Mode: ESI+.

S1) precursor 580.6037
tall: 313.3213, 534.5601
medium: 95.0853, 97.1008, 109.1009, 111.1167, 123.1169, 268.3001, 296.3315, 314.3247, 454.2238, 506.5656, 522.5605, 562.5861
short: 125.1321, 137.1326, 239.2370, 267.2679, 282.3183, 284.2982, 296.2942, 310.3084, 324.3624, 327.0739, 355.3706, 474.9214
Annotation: Ion formula C38H78NO2+; adduct and structure open. A better scan would help confirm this. tR 64.5 min.

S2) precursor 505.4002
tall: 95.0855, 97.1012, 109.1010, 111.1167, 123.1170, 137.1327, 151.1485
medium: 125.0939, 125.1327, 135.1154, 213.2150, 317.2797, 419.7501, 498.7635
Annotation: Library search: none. Formula candidates: C30H53N2O4+ 0.81. If right, neutral C30H52N2O4, [M+H]+. Under C30H53N2O4+: peaks explained: 317.2797 C17H37N2O3+, 151.1485 C11H19+, 137.1327 C10H17+, 125.1327 C9H17+, 123.1170 C9H15+, 111.1167 C8H15+, 109.1010 C8H13+, 97.1012 C7H13+, 95.0855 C7H11+. tR 64.6 min.

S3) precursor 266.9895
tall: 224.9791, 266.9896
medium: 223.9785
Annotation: Reads as inorganic or metal-containing ion. Estimated probability 0.80. tR 64.7 min.

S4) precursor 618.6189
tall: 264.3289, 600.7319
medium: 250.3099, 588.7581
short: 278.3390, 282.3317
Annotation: Ion formula C41H80NO2+; adduct and structure open. A better scan would help confirm this. Much of the strong signal is not assigned to this ion. tR 64.7 min.

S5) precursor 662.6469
tall: 95.0853 [C7H11+], 97.1008 [C7H13+], 109.1009 [C8H13+], 111.1165 [C8H15+], 123.1169 [C9H15+], 135.1175 [C10H15+], 265.2516 [C18H33O+], 644.6785
medium: 99.0804 [C6H11O+], 110.1047, 122.0950, 167.8377, 191.9424, 253.7184, 264.2694 [C18H34N+], 338.1763, 354.8082, 384.3154, 400.6631, 406.2981
Annotation: Ion formula C43H84NO3+; adduct and structure open. A better scan would help confirm this. Estimated probability 0.94. tR 64.8 min.

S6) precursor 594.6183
tall: 267.2683 [C18H35O+], 295.2998 [C20H39O+], 323.3311 [C22H43O+], 576.6074 [C39H78NO+ (loss of H2O)], 594.6165 [C39H80NO2+ precursor]
medium: 95.0853 [C7H11+], 109.1009 [C8H13+], 239.2372 [C16H31O+], 310.3105 [C20H40NO+]
short: 97.1008 [C7H13+], 123.1169 [C9H15+], 244.9920, 268.3002 [C18H38N+], 270.2785 [C17H36NO+], 282.2775, 282.9917, 284.2984, 296.3313 [C20H42N+], 298.3122, 300.3268 [C19H42NO+], 311.3147, 324.3625 [C22H46N+], 328.3586 [C21H46NO+], 338.3427 [C22H44NO+], 352.3910, 356.3860, 366.3768, 558.6448
Annotation: C39H80NO2+; most likely C39H79NO2 as [M+H]+. No structure assigned. A better scan would help confirm this. Estimated probability 0.73. tR 65.0 min.

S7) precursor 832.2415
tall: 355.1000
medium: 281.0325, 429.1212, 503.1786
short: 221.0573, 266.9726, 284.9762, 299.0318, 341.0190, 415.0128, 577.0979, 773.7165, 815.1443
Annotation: Reads as siloxane background ion. A better scan would help confirm this. Estimated probability 0.93. tR 65.1 min.

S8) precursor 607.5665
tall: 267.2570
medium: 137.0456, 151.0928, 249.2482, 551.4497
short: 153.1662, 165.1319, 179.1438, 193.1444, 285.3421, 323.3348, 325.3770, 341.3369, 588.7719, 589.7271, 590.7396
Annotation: Ion formula C39H75O4+; adduct and structure open. A better scan would help confirm this. Much of the strong signal is not assigned to this ion. tR 65.2 min.

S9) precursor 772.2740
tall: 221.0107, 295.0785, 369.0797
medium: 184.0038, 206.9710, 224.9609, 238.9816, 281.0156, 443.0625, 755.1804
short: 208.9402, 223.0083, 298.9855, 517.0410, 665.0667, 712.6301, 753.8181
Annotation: Reads as siloxane background ion. A better scan would help confirm this. Estimated probability 0.93. tR 65.2 min.

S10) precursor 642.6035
tall: 264.2689 [C18H34N+]
medium: 497.5488
short: 146.1544 [C8H20NO+], 292.3011 [C20H38N+], 496.5451, 642.6002 [C39H80NO5+ precursor]
Annotation: Probably Cer 39:0;O4, C39H79NO5, as [M+H]+. Estimated probability 0.84. tR 65.2 min.

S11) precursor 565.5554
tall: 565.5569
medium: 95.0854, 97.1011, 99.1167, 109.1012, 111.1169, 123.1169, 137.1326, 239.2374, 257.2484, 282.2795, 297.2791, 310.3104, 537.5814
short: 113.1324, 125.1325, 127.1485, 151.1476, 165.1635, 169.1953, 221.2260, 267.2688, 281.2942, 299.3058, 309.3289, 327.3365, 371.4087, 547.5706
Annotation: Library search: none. Formula candidates: C37H73O3+ 0.58. If right, neutral C37H72O3, [M+H]+. Under C37H73O3+: fragments: 297.2791 C19H37O2+, 267.2688 C18H35O+, 257.2484 C16H33O2+, 239.2374 C16H31O+, 221.2260 C16H29+, 169.1953 C12H25+, 165.1635 C12H21+, 151.1476 C11H19+, 137.1326 C10H17+, 127.1485 C9H19+, 125.1325 C9H17+, 123.1169 C9H15+, 113.1324 C8H17+, 111.1169 C8H15+, 109.1012 C8H13+, 99.1167 C7H15+, 97.1011 C7H13+, 95.0854 C7H11+. tR 65.3 min.

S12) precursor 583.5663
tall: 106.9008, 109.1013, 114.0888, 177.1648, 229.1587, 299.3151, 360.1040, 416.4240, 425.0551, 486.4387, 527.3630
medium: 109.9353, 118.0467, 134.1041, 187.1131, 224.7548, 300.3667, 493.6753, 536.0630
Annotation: Best ion formula, uncertain: C37H75O4+. tR 65.3 min.

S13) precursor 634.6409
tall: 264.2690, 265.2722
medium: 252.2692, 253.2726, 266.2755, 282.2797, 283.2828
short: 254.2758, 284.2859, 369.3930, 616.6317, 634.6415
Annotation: Best ion formula, uncertain: C42H82NO2+. The selected precursor is its M+2 isotope peak. tR 65.6 min.

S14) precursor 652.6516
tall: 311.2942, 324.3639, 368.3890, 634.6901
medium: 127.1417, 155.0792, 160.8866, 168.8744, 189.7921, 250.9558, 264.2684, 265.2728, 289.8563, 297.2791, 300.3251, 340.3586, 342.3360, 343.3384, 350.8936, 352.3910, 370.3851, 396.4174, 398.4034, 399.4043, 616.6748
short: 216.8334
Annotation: Best ion formula, uncertain: C42H84NO3+. The selected precursor is its M+2 isotope peak. Estimated probability 0.64. tR 65.6 min.

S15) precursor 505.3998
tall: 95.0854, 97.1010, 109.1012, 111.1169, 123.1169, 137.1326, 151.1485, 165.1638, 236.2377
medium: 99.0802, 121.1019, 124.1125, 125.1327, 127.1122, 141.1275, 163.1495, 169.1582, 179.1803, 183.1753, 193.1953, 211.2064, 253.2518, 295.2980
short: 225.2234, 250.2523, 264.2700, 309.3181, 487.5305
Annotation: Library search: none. Formula candidates: C30H53N2O4+ 0.78. If right, neutral C30H52N2O4, [M+H]+. Under C30H53N2O4+: fragments: 295.2980 C20H39O+, 264.2700 C18H34N+, 253.2518 C17H33O+, 250.2523 C17H32N+, 236.2377 C16H30N+, 211.2064 C14H27O+, 193.1953 C14H25+, 183.1753 C12H23O+, 179.1803 C13H23+, 169.1582 C11H21O+, 165.1638 C12H21+, 151.1485 C11H19+, 141.1275 C9H17O+, 137.1326 C10H17+, 127.1122 C8H15O+, 125.1327 C9H17+, 124.1125 C8H14N+, 123.1169 C9H15+, 121.1019 C9H13+, 111.1169 C8H15+, 109.1012 C8H13+, 99.0802 C6H11O+, 97.1010 C7H13+, 95.0854 C7H11+. tR 65.7 min.

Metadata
Source: Homo sapiens
Mass spectrometer: LTQ Orbitrap Velos
Method: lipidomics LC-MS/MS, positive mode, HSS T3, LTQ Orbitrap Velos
Time: 0 h
Treatment: mock infection (no virus)
Material: primary lung fibroblasts
Data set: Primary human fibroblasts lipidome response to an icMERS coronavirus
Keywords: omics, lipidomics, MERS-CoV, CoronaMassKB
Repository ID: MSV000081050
